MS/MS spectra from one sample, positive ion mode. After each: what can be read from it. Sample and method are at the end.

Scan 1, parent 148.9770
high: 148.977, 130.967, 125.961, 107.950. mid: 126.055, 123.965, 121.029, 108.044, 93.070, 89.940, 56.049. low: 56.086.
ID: Likely iron adduct ion: FeC2H7NO3+. Estimated probability 0.97. RT = 5.2 min

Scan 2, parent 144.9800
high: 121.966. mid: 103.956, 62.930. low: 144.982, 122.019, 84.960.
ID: Reads as inorganic or metal-containing ion. Estimated probability 0.80. RT = 5.2 min

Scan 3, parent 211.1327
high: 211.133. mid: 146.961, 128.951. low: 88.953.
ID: Ion formula probably C12H19O3+. A better scan would help confirm this. RT = 5.2 min

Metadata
Instrument: Q Exactive
Preparation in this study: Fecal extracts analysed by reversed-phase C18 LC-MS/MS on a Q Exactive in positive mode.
This injection: run type: medium control
Project: ONR Primary - Rat - fecal
